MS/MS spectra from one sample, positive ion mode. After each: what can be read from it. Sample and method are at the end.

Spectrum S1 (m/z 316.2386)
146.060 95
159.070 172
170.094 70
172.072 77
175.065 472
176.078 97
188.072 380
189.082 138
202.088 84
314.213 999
Probably not a sample metabolite as such: calcium adduct ion, CaC15H36N2O2+. This scan alone may not settle the call. tR 5.2 min.

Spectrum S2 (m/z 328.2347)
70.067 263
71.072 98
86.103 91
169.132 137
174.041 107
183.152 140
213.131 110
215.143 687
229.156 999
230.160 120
Best ion formula, uncertain: C14H34NO7+. The call may need more than this one scan. Some main peaks are unassigned, so the spectrum may be mixed. tR 2.2 min.

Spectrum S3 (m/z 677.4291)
137.134 295 C10H17+
153.128 776 C10H17O+
161.135 321
163.149 356 C12H19+
171.141 999
179.146 238
181.159 245 C12H21O+
199.171 408 C12H23O2+
239.094 189
275.114 265 C16H16N2NaO+
Best ion formula, uncertain: C42H58N2NaO4+. Another ion of the same compound would help confirm this. tR 5.2 min.

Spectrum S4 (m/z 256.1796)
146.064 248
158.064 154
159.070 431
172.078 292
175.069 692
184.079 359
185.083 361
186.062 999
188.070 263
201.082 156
Probably not a sample metabolite as such: calcium adduct ion, CaC12H28N2O+. This scan alone may not settle the call. tR 4.2 min.

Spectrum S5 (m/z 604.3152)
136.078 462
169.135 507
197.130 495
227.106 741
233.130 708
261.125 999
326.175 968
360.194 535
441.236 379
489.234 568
[M+H]+ of C29H42N6O8; a weak lead is CC(C)C(N)C(=O)N1CCCC1C(=O)NC(Cc1ccc(O)cc1)C(=O)N1CCCC1C(=O)NC(CCC(N)=O)C(=O)O or something close to it. The selected precursor is its M+1 isotope peak. tR 2.3 min.

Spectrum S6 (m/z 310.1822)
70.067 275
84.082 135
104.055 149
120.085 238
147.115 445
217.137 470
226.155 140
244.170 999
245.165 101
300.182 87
Best ion formula, uncertain: C20H24NO2+. The call may need more than this one scan. Some main peaks are unassigned, so the spectrum may be mixed. tR 2.5 min.

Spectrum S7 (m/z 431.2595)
84.083 103
118.071 95
142.128 190
187.144 176 C9H19N2O2+
188.074 241
199.112 135 C14H15O+
205.098 100 C11H13N2O2+
217.121 999 C14H17O2+
218.127 192
318.172 111
Best ion formula, uncertain: C24H35N2O5+. This scan alone may not settle the call. tR 1.7 min.

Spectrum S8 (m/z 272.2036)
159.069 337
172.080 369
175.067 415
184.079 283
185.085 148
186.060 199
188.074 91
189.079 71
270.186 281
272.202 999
C18H26NO+; most likely C18H25NO as [M+H]+. No structure assigned. tR 4.7 min.

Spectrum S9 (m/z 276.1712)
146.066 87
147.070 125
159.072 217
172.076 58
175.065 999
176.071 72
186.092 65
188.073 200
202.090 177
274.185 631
Best ion formula, uncertain: C15H22N3O2+. The call may need more than this one scan. Some main peaks are unassigned, so the spectrum may be mixed. tR 4.3 min.

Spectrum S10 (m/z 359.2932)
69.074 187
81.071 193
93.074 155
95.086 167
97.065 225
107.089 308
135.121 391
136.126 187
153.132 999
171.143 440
Best ion formula, uncertain: C24H39O2+. Some main peaks are unassigned, so the spectrum may be mixed. tR 5.3 min.

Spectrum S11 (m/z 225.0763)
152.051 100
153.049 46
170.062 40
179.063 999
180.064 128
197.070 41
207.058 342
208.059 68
Best ion formula, uncertain: C12H9N4O+. Some main peaks are unassigned, so the spectrum may be mixed. tR 3.4 min.

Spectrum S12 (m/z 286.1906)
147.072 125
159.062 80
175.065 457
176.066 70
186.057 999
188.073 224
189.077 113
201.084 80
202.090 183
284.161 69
Probably not a sample metabolite as such: calcium adduct ion, CaC15H29NNa+. tR 7.3 min.

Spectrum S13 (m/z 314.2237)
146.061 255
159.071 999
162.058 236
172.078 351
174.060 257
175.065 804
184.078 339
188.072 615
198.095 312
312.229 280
Probably not a sample metabolite as such: calcium adduct ion, CaC17H33NNa+. tR 5.0 min.

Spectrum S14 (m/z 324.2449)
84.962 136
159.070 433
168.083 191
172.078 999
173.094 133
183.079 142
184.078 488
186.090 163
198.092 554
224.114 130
Probably not a sample metabolite as such: calcium adduct ion, CaC17H36N2O+. tR 5.1 min.

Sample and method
Sample origin: Pseudomonas aeruginosa
Acquired on: microTOF LC
Sample: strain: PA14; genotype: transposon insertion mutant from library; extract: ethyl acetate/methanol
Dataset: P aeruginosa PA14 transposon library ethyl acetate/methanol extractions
Keywords: proteomics
Accession: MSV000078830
